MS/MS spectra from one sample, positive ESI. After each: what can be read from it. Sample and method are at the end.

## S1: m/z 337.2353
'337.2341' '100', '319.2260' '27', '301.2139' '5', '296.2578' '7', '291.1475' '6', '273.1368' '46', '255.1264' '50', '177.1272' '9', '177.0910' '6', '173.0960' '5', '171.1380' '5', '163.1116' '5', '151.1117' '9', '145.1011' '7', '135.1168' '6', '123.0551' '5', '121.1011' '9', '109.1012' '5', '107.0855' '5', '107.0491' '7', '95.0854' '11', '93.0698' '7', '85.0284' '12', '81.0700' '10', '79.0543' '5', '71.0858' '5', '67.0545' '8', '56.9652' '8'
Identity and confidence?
Losses from the precursor: H2O to 319.2260, 2 H2O to 301.2139. Small ions: 151.1117 C10H15O+, 145.1011 C11H13+, 135.1168 C10H15+, 109.1012 C8H13+, 107.0855 C8H11+, 107.0491 C7H7O+, 95.0854 C7H11+, 93.0698 C7H9+, 85.0284 C4H5O2+, 81.0700 C6H9+, 79.0543 C6H7+, 71.0858 C5H11+, 67.0545 C5H7+. RT = 309 s

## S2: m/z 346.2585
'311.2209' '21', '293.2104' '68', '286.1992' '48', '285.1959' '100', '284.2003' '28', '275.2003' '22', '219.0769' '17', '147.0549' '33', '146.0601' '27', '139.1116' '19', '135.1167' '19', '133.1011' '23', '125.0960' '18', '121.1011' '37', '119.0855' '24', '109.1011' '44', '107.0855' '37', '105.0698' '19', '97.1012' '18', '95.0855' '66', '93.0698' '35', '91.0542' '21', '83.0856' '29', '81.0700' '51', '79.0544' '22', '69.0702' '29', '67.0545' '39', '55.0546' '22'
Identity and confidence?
Ion formula C18H36NO5+; adduct and structure open. Confidence 1.00. RT = 310 s.
Assigned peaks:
- 55.0546 C4H7+
- 67.0545 C5H7+
- 69.0702 C5H9+
- 79.0544 C6H7+
- 81.0700 C6H9+
- 83.0856 C6H11+
- 91.0542 C7H7+
- 93.0698 C7H9+
- 95.0855 C7H11+
- 97.1012 C7H13+
- 105.0698 C8H9+
- 107.0855 C8H11+
- 109.1011 C8H13+
- 119.0855 C9H11+
- 125.0960 C8H13O+
- 135.1167 C10H15+
- 139.1116 C9H15O+
- 275.2003 C18H27O2+
- 293.2104 C18H29O3+
- 311.2209 C18H31O4+

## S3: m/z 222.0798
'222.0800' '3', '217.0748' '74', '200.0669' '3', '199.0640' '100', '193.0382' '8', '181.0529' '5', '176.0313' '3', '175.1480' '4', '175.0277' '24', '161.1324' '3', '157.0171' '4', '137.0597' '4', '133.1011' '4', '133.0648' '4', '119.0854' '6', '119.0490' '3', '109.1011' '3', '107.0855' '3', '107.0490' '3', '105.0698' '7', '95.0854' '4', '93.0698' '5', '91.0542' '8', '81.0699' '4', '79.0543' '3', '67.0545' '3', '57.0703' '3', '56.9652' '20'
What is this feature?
Probably not a sample metabolite as such: calcium adduct ion, CaC10H16NO2+. Confidence 0.53. RT = 310 s

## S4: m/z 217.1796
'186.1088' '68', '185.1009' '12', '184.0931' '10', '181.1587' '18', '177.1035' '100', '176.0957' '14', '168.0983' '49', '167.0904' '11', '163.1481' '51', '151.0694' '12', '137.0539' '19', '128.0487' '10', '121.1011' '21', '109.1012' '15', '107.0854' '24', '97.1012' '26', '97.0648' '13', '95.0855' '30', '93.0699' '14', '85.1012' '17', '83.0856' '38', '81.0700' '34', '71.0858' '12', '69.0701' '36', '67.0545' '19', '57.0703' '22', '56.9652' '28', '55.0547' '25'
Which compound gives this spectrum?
C12H25O3+; most likely C12H24O3 as [M+H]+. No structure assigned. Confidence 0.97. RT = 311 s.
Structure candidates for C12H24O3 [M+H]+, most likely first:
- 2-hydroxylauric acid, CCCCCCCCCCC(O)C(=O)O (8%)
- hydroxydodecanoate, CC(O)CCCCCCCCCC(=O)O (6%)
- 8-hydroxylauric acid, CCCCC(O)CCCCCCC(=O)O (5%)
- 6-hydroxydodecanoic acid, CCCCCCC(O)CCCCC(=O)O (4%)
- 5-hydroxydodecanoic acid, CCCCCCCC(O)CCCC(=O)O (4%)
- something else (73%)
Assigned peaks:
- 55.0547 C4H7+
- 57.0703 C4H9+
- 67.0545 C5H7+
- 69.0701 C5H9+
- 71.0858 C5H11+
- 81.0700 C6H9+
- 83.0856 C6H11+
- 85.1012 C6H13+
- 93.0699 C7H9+
- 95.0855 C7H11+
- 97.0648 C6H9O+
- 97.1012 C7H13+
- 107.0854 C8H11+
- 109.1012 C8H13+
- 163.1481 C12H19+
- 181.1587 C12H21O+

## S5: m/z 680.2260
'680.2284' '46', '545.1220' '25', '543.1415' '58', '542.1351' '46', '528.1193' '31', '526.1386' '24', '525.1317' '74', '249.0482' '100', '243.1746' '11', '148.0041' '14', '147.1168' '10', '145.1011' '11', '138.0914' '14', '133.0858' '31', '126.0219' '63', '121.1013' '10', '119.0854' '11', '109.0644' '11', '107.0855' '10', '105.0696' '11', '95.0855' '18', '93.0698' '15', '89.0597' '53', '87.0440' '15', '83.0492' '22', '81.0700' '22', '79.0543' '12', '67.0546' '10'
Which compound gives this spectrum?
Small ions: 147.1168 C11H15+, 145.1011 C11H13+, 138.0914 C8H12NO+, 119.0854 C9H11+, 107.0855 C8H11+, 105.0696 C8H9+, 95.0855 C7H11+, 93.0698 C7H9+, 89.0597 C4H9O2+, 87.0440 C4H7O2+, 83.0492 C5H7O+, 81.0700 C6H9+, 79.0543 C6H7+, 67.0546 C5H7+. RT = 311 s

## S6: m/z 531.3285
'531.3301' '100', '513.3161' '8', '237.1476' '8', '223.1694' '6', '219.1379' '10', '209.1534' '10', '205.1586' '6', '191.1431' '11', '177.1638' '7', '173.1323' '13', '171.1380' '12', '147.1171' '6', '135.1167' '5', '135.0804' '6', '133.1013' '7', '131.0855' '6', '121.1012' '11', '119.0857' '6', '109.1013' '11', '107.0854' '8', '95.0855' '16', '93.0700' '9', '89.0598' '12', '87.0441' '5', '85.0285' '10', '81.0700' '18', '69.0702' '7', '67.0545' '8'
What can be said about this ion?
C29H48NaO7+; most likely C29H48O7 as [M+Na]+. No structure assigned. This scan alone may not settle the call. Confidence 0.89. RT = 312 s.
Assigned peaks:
- 67.0545 C5H7+
- 69.0702 C5H9+
- 81.0700 C6H9+
- 85.0285 C4H5O2+
- 87.0441 C4H7O2+
- 93.0700 C7H9+
- 95.0855 C7H11+
- 107.0854 C8H11+
- 109.1013 C8H13+
- 119.0857 C9H11+
- 131.0855 C10H11+
- 135.0804 C9H11O+
- 135.1167 C10H15+
- 147.1171 C11H15+
- 171.1380 C10H19O2+
- 173.1323 C13H17+
- 177.1638 C13H21+
- 191.1431 C13H19O+
- 205.1586 C14H21O+
- 209.1534 C13H21O2+
- 219.1379 C14H19O2+
- 223.1694 C14H23O2+
- 237.1476 C14H21O3+
- 513.3161 C29H46NaO6+
- 531.3301 C29H48NaO7+ precursor

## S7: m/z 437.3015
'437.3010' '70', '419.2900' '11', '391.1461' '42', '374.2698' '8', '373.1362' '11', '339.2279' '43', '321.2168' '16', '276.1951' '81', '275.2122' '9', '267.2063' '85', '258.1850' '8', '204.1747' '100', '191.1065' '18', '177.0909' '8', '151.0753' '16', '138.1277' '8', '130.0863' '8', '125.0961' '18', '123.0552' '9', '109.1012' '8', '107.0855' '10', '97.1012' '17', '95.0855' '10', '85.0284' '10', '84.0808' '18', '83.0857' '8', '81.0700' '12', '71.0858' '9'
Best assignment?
Ion formula probably C24H41N2O5+. Confidence 0.64. RT = 312 s.
Assigned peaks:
- 71.0858 C5H11+
- 81.0700 C6H9+
- 83.0857 C6H11+
- 84.0808 C5H10N+
- 85.0284 C4H5O2+
- 95.0855 C7H11+
- 97.1012 C7H13+
- 107.0855 C8H11+
- 109.1012 C8H13+
- 123.0552 C6H7N2O+
- 125.0961 C8H13O+
- 130.0863 C6H12NO2+
- 138.1277 C9H16N+
- 151.0753 C9H11O2+
- 177.0909 C11H13O2+
- 191.1065 C12H15O2+
- 204.1747 C14H22N+
- 258.1850 C17H24NO+
- 267.2063 C15H27N2O2+
- 275.2122 C17H27N2O+
- 276.1951 C17H26NO2+
- 321.2168 C18H29N2O3+
- 339.2279 C18H31N2O4+
- 374.2698 C23H36NO3+
- 419.2900 C24H39N2O4+
- 437.3010 C24H41N2O5+ precursor

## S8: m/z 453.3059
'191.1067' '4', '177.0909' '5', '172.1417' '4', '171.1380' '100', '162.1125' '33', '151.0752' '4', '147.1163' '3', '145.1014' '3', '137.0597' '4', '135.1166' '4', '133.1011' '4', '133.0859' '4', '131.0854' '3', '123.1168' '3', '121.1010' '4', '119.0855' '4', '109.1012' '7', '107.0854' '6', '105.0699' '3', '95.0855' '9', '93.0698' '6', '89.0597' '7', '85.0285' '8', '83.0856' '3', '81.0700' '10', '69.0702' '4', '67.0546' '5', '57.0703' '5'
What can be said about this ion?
Ion formula probably C22H45O9+. Confidence 0.76. RT = 313 s.
Assigned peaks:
- 57.0703 C4H9+
- 67.0546 C5H7+
- 69.0702 C5H9+
- 81.0700 C6H9+
- 85.0285 C4H5O2+
- 89.0597 C4H9O2+
- 93.0698 C7H9+
- 95.0855 C7H11+
- 107.0854 C8H11+
- 109.1012 C8H13+
- 119.0855 C9H11+
- 137.0597 C8H9O2+
- 171.1380 C10H19O2+
- 177.0909 C11H13O2+

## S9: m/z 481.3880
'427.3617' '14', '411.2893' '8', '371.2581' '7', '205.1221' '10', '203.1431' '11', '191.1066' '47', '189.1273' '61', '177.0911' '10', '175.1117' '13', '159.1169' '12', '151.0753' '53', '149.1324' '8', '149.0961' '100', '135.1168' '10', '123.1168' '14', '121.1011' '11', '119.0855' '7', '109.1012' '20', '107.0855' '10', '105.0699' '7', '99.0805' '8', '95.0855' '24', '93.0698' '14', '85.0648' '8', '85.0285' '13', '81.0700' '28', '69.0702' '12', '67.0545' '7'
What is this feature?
C29H53O5+; most likely C29H52O5 as [M+H]+. No structure assigned. Confidence 0.79. RT = 313 s.
Assigned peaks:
- 67.0545 C5H7+
- 69.0702 C5H9+
- 81.0700 C6H9+
- 85.0285 C4H5O2+
- 85.0648 C5H9O+
- 93.0698 C7H9+
- 95.0855 C7H11+
- 99.0805 C6H11O+
- 105.0699 C8H9+
- 107.0855 C8H11+
- 109.1012 C8H13+
- 119.0855 C9H11+
- 123.1168 C9H15+
- 135.1168 C10H15+
- 149.0961 C10H13O+
- 149.1324 C11H17+
- 151.0753 C9H11O2+
- 159.1169 C12H15+
- 175.1117 C12H15O+
- 177.0911 C11H13O2+
- 189.1273 C13H17O+
- 191.1066 C12H15O2+
- 203.1431 C14H19O+
- 205.1221 C13H17O2+

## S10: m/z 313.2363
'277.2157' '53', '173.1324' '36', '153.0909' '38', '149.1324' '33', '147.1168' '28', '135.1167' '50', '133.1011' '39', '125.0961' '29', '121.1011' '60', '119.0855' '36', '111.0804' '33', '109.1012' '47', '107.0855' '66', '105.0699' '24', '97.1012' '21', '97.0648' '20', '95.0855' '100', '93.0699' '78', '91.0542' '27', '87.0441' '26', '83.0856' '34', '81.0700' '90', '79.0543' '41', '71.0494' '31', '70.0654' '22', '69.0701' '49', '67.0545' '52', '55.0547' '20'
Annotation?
Losses from the precursor: 2 H2O to 277.2157. Small ions: 149.1324 C11H17+, 135.1167 C10H15+, 125.0961 C8H13O+, 109.1012 C8H13+, 107.0855 C8H11+, 105.0699 C8H9+, 97.1012 C7H13+, 97.0648 C6H9O+, 95.0855 C7H11+, 93.0699 C7H9+, 91.0542 C7H7+, 87.0441 C4H7O2+, 83.0856 C6H11+, 81.0700 C6H9+, 79.0543 C6H7+, 71.0494 C4H7O+, 70.0654 C4H8N+, 69.0701 C5H9+, 67.0545 C5H7+, 55.0547 C4H7+. RT = 313 s

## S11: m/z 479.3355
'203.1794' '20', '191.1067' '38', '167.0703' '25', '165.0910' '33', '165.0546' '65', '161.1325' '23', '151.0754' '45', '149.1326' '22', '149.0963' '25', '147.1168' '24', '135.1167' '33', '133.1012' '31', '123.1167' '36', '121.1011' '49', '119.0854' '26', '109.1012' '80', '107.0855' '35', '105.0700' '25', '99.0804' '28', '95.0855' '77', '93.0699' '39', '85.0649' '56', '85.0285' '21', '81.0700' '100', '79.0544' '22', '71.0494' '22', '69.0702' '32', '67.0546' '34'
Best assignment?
C28H47O6+; most likely C28H46O6 as [M+H]+. No structure assigned. Confidence 0.77. RT = 313 s.
Assigned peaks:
- 67.0546 C5H7+
- 69.0702 C5H9+
- 71.0494 C4H7O+
- 79.0544 C6H7+
- 81.0700 C6H9+
- 85.0285 C4H5O2+
- 85.0649 C5H9O+
- 93.0699 C7H9+
- 95.0855 C7H11+
- 99.0804 C6H11O+
- 105.0700 C8H9+
- 107.0855 C8H11+
- 109.1012 C8H13+
- 119.0854 C9H11+
- 123.1167 C9H15+
- 135.1167 C10H15+
- 147.1168 C11H15+
- 149.0963 C10H13O+
- 149.1326 C11H17+
- 151.0754 C9H11O2+
- 161.1325 C12H17+
- 165.0546 C9H9O3+
- 165.0910 C10H13O2+
- 167.0703 C9H11O3+
- 191.1067 C12H15O2+
- 203.1794 C15H23+

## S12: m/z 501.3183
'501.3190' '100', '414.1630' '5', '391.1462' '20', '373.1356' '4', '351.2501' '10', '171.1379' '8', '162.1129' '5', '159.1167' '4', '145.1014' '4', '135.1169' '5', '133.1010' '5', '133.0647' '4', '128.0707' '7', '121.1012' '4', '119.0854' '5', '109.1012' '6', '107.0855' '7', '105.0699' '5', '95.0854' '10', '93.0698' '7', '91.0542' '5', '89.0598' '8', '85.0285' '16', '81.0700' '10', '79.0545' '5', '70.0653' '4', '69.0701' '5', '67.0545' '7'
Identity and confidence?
Small ions: 162.1129 C7H16NO3+, 159.1167 C12H15+, 145.1014 C11H13+, 135.1169 C10H15+, 128.0707 C6H10NO2+, 119.0854 C9H11+, 109.1012 C8H13+, 107.0855 C8H11+, 105.0699 C8H9+, 95.0854 C7H11+, 93.0698 C7H9+, 91.0542 C7H7+, 89.0598 C4H9O2+, 85.0285 C4H5O2+, 81.0700 C6H9+, 79.0545 C6H7+, 70.0653 C4H8N+, 69.0701 C5H9+, 67.0545 C5H7+. RT = 313 s

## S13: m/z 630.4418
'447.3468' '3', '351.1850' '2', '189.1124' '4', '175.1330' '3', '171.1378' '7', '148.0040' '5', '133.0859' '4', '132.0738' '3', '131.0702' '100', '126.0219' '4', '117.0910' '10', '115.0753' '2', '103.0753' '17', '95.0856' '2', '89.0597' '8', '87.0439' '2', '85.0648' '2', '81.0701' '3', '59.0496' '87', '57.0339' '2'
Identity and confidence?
Ion formula probably C30H64NO12+. Confidence 0.56. RT = 313 s.
Assigned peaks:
- 59.0496 C3H7O+
- 89.0597 C4H9O2+
- 103.0753 C5H11O2+
- 117.0910 C6H13O2+
- 131.0702 C6H11O3+
- 171.1378 C10H19O2+
- 189.1124 C9H17O4+

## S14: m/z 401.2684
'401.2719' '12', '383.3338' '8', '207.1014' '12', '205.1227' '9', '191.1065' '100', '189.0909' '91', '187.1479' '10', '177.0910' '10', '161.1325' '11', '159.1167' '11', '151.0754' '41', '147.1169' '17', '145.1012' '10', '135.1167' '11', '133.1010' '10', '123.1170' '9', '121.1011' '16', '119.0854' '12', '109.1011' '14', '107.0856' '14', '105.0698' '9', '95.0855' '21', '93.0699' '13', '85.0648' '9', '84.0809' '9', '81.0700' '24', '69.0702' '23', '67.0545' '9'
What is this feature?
C25H37O4+; most likely C25H36O4 as [M+H]+. No structure assigned. Confidence 0.74. RT = 314 s.
Structure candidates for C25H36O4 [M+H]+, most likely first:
- 11'-carboxy-gamma-tocotrienol, CC(=CCCC1(C)CCc2cc(O)c(C)c(C)c2O1)CCC=C(C)CCC(=O)O (10%)
- something else (90%)
Assigned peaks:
- 67.0545 C5H7+
- 69.0702 C5H9+
- 81.0700 C6H9+
- 85.0648 C5H9O+
- 93.0699 C7H9+
- 95.0855 C7H11+
- 105.0698 C8H9+
- 107.0856 C8H11+
- 109.1011 C8H13+
- 119.0854 C9H11+
- 123.1170 C9H15+
- 135.1167 C10H15+
- 145.1012 C11H13+
- 147.1169 C11H15+
- 151.0754 C9H11O2+
- 159.1167 C12H15+
- 161.1325 C12H17+
- 177.0910 C11H13O2+
- 187.1479 C14H19+
- 189.0909 C12H13O2+
- 191.1065 C12H15O2+
- 205.1227 C13H17O2+
- 207.1014 C12H15O3+
- 401.2719 C25H37O4+ precursor

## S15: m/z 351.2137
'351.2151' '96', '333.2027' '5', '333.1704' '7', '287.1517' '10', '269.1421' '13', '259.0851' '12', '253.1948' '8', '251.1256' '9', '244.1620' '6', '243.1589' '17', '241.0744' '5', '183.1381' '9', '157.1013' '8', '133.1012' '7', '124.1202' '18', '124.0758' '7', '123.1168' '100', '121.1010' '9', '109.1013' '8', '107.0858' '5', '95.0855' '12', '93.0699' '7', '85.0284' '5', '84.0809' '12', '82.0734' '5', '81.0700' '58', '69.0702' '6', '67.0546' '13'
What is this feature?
Small ions: 157.1013 C12H13+, 124.0758 C7H10NO+, 123.1168 C9H15+, 109.1013 C8H13+, 107.0858 C8H11+, 95.0855 C7H11+, 93.0699 C7H9+, 85.0284 C4H5O2+, 84.0809 C5H10N+, 81.0700 C6H9+, 69.0702 C5H9+, 67.0546 C5H7+. RT = 315 s

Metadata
Species: Homo sapiens
Acquired on: Q Exactive
Study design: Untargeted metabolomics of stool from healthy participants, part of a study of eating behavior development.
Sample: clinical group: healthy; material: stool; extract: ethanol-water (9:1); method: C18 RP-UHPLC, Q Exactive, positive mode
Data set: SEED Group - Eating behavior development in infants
